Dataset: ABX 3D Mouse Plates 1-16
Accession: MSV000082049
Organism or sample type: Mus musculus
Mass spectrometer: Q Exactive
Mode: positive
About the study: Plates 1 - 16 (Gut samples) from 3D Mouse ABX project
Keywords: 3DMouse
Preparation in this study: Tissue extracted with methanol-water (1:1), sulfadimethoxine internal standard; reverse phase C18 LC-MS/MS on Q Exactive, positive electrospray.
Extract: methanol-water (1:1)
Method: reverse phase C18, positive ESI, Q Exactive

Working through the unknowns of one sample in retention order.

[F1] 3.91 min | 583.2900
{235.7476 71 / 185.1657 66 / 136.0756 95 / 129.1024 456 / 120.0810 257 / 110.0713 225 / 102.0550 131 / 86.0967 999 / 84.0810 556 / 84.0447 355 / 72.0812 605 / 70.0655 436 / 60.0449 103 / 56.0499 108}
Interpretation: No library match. Formula: undetermined. By mass alone: 129.1024 C6H13N2O+, 120.0810 C8H10N+, 110.0713 C5H8N3+, 102.0550 C4H8NO2+, 86.0967 C5H12N+, 84.0810 C5H10N+, 84.0447 C4H6NO+, 72.0812 C4H10N+, 70.0655 C4H8N+, 60.0449 C2H6NO+, 56.0499 C3H6N+. Often a marker: 120.0810 (phenylalanine immonium), 110.0713 (histidine immonium), 86.0967 (leucine or isoleucine immonium); isomers are possible.

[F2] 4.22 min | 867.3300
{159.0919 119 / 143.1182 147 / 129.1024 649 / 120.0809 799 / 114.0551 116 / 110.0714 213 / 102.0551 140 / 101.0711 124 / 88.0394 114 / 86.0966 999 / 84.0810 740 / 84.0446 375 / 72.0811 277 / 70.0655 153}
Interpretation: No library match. Formula: undetermined. By mass alone: 159.0919 C10H11N2+, 143.1182 C7H15N2O+, 129.1024 C6H13N2O+, 120.0809 C8H10N+, 114.0551 C5H8NO2+, 110.0714 C5H8N3+, 102.0551 C4H8NO2+, 101.0711 C4H9N2O+, 88.0394 C3H6NO2+, 86.0966 C5H12N+, 84.0810 C5H10N+, 84.0446 C4H6NO+, 72.0811 C4H10N+, 70.0655 C4H8N+. Often a marker: 120.0809 (phenylalanine immonium), 110.0714 (histidine immonium), 86.0966 (leucine or isoleucine immonium); isomers are possible.

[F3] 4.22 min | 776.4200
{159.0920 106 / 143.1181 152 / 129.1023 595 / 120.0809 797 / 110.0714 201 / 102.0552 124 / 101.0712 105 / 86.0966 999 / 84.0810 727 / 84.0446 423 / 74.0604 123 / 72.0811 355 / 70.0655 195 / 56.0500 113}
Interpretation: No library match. Formula: undetermined. By mass alone: 159.0920 C10H11N2+, 143.1181 C7H15N2O+, 129.1023 C6H13N2O+, 120.0809 C8H10N+, 110.0714 C5H8N3+, 102.0552 C4H8NO2+, 101.0712 C4H9N2O+, 86.0966 C5H12N+, 84.0810 C5H10N+, 84.0446 C4H6NO+, 74.0604 C3H8NO+, 72.0811 C4H10N+, 70.0655 C4H8N+, 56.0500 C3H6N+. Often a marker: 120.0809 (phenylalanine immonium), 110.0714 (histidine immonium), 86.0966 (leucine or isoleucine immonium); isomers are possible.

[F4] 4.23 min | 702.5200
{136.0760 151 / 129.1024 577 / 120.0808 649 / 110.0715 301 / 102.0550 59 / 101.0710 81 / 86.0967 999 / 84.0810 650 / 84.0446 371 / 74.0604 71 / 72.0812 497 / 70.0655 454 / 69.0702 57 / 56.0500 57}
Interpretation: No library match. Candidate ion formulas, none certain: C44H68N3O4+ (91% of fragment height). By mass alone: 136.0760 C8H10NO+, 129.1024 C6H13N2O+, 120.0808 C8H10N+, 110.0715 C5H8N3+, 102.0550 C4H8NO2+, 101.0710 C4H9N2O+, 86.0967 C5H12N+, 84.0810 C5H10N+, 84.0446 C4H6NO+, 74.0604 C3H8NO+, 72.0812 C4H10N+, 70.0655 C4H8N+, 69.0702 C5H9+, 56.0500 C3H6N+. Often a marker: 136.0760 (tyrosine immonium), 120.0808 (phenylalanine immonium), 110.0715 (histidine immonium); isomers are possible.

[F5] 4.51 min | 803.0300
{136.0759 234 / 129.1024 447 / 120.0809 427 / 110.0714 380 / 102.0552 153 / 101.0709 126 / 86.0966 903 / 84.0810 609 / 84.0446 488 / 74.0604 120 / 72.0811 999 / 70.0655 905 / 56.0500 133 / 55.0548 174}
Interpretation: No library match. Formula: undetermined. By mass alone: 136.0759 C8H10NO+, 129.1024 C6H13N2O+, 120.0809 C8H10N+, 110.0714 C5H8N3+, 102.0552 C4H8NO2+, 101.0709 C4H9N2O+, 86.0966 C5H12N+, 84.0810 C5H10N+, 84.0446 C4H6NO+, 74.0604 C3H8NO+, 72.0811 C4H10N+, 70.0655 C4H8N+, 56.0500 C3H6N+, 55.0548 C4H7+. Often a marker: 136.0759 (tyrosine immonium), 120.0809 (phenylalanine immonium), 110.0714 (histidine immonium); isomers are possible.

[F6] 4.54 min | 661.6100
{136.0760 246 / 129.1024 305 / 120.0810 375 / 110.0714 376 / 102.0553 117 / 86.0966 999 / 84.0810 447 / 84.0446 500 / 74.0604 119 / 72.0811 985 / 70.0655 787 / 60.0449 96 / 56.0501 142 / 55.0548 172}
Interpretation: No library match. Candidate ion formulas, none certain: C38H81N2O6+ (91% of fragment height). By mass alone: 136.0760 C8H10NO+, 129.1024 C6H13N2O+, 120.0810 C8H10N+, 110.0714 C5H8N3+, 102.0553 C4H8NO2+, 86.0966 C5H12N+, 84.0810 C5H10N+, 84.0446 C4H6NO+, 74.0604 C3H8NO+, 72.0811 C4H10N+, 70.0655 C4H8N+, 60.0449 C2H6NO+, 56.0501 C3H6N+, 55.0548 C4H7+. Often a marker: 136.0760 (tyrosine immonium), 120.0810 (phenylalanine immonium), 110.0714 (histidine immonium); isomers are possible.

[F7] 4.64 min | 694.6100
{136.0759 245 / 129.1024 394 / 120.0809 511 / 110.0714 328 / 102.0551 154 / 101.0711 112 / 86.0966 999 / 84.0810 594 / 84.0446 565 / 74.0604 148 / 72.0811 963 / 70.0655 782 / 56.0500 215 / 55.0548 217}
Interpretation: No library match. Candidate ion formulas, none certain: C41H80N3O5+ (97% of fragment height). By mass alone: 136.0759 C8H10NO+, 129.1024 C6H13N2O+, 120.0809 C8H10N+, 110.0714 C5H8N3+, 102.0551 C4H8NO2+, 101.0711 C4H9N2O+, 86.0966 C5H12N+, 84.0810 C5H10N+, 84.0446 C4H6NO+, 74.0604 C3H8NO+, 72.0811 C4H10N+, 70.0655 C4H8N+, 56.0500 C3H6N+, 55.0548 C4H7+. Often a marker: 136.0759 (tyrosine immonium), 120.0809 (phenylalanine immonium), 110.0714 (histidine immonium); isomers are possible.

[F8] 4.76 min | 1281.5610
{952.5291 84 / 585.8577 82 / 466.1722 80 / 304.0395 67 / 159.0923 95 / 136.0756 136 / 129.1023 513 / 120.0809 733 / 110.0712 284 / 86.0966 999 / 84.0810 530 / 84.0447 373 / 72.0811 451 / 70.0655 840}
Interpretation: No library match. Formula: undetermined. By mass alone: 159.0923 C10H11N2+, 129.1023 C6H13N2O+, 120.0809 C8H10N+, 110.0712 C5H8N3+, 86.0966 C5H12N+, 84.0810 C5H10N+, 84.0447 C4H6NO+, 72.0811 C4H10N+, 70.0655 C4H8N+. Often a marker: 120.0809 (phenylalanine immonium), 110.0712 (histidine immonium), 86.0966 (leucine or isoleucine immonium); isomers are possible.

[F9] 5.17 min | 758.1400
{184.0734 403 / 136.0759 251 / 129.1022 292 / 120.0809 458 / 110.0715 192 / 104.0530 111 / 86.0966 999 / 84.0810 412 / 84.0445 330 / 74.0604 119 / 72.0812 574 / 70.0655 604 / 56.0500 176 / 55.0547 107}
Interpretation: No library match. Formula: undetermined. By mass alone: 136.0759 C8H10NO+, 129.1022 C6H13N2O+, 120.0809 C8H10N+, 110.0715 C5H8N3+, 86.0966 C5H12N+, 84.0810 C5H10N+, 84.0445 C4H6NO+, 74.0604 C3H8NO+, 72.0812 C4H10N+, 70.0655 C4H8N+, 56.0500 C3H6N+, 55.0547 C4H7+. Often a marker: 136.0759 (tyrosine immonium), 120.0809 (phenylalanine immonium), 110.0715 (histidine immonium); isomers are possible.

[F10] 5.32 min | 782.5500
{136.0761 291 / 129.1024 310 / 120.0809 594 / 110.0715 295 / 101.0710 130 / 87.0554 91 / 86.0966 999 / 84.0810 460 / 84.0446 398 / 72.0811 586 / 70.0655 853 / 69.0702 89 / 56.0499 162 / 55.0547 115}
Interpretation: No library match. Formula: undetermined. By mass alone: 136.0761 C8H10NO+, 129.1024 C6H13N2O+, 120.0809 C8H10N+, 110.0715 C5H8N3+, 101.0710 C4H9N2O+, 87.0554 C3H7N2O+, 86.0966 C5H12N+, 84.0810 C5H10N+, 84.0446 C4H6NO+, 72.0811 C4H10N+, 70.0655 C4H8N+, 69.0702 C5H9+, 56.0499 C3H6N+, 55.0547 C4H7+. Often a marker: 136.0761 (tyrosine immonium), 120.0809 (phenylalanine immonium), 110.0715 (histidine immonium); isomers are possible.

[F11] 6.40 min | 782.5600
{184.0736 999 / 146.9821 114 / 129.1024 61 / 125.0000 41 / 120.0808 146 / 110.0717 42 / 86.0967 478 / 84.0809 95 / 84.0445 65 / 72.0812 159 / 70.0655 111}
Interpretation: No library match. Formula: undetermined. By mass alone: 129.1024 C6H13N2O+, 120.0808 C8H10N+, 86.0967 C5H12N+, 84.0809 C5H10N+, 84.0445 C4H6NO+, 72.0812 C4H10N+, 70.0655 C4H8N+.

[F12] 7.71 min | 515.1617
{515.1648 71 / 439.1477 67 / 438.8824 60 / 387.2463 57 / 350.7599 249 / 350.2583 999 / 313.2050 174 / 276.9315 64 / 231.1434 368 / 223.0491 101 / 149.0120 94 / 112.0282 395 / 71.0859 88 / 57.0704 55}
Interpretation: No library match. Formula: undetermined. By mass alone: 71.0859 C5H11+, 57.0704 C4H9+.

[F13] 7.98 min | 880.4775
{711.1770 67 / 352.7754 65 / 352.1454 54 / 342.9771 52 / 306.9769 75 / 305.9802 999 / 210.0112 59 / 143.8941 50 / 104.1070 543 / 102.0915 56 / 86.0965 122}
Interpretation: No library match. Formula: undetermined. By mass alone: 104.1070 C5H14NO+, 102.0915 C5H12NO+, 86.0965 C5H12N+. Often a marker: 104.1070 (choline); isomers are possible.

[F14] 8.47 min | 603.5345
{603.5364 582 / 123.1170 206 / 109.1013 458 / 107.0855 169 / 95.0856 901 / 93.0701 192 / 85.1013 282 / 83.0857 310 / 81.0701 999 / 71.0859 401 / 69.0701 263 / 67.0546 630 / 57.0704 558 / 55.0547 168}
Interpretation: Likely formula C39H72O5 ([M+H-H2O]+, ion C39H71O4+). Class: Glycerolipids. Estimated probability 0.90.
Assigned peaks: 603.5364 C39H71O4+ precursor; 123.1170 C9H15+; 109.1013 C8H13+; 107.0855 C8H11+; 95.0856 C7H11+; 93.0701 C7H9+; 85.1013 C6H13+; 83.0857 C6H11+; 81.0701 C6H9+; 71.0859 C5H11+; 69.0701 C5H9+; 67.0546 C5H7+; 57.0704 C4H9+; 55.0547 C4H7+

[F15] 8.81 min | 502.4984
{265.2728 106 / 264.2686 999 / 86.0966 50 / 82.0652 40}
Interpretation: Likely the lipid Cer 34:1;O2 (C34H67NO3, [M+H-2H2O]+). Estimated probability 0.88.
Assigned peaks: 264.2686 C18H34N+; 86.0966 C5H12N+; 82.0652 C5H8N+

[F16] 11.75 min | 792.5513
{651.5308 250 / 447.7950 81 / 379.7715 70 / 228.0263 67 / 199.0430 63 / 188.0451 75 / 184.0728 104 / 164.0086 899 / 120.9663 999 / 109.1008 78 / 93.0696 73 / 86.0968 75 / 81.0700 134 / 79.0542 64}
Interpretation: Ion formula C43H80NNaO8P+; adduct and structure open. Class: Glycerophospholipids. Estimated probability 0.91.
Assigned peaks: 651.5308 C41H72NaO4+; 188.0451 C5H12NNaO3P+; 164.0086 C2H8NNaO4P+; 109.1008 C8H13+; 93.0696 C7H9+; 86.0968 C5H12N+; 81.0700 C6H9+; 79.0542 C6H7+

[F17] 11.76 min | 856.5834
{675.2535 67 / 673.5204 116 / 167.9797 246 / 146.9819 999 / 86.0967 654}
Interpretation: Likely formula C48H84NO8P ([M+Na]+, ion C48H84NNaO8P+). Class: Glycerophospholipids. A better scan would help confirm this. Estimated probability 0.77.
Assigned peaks: 146.9819 C2H5NaO4P+; 86.0967 C5H12N+
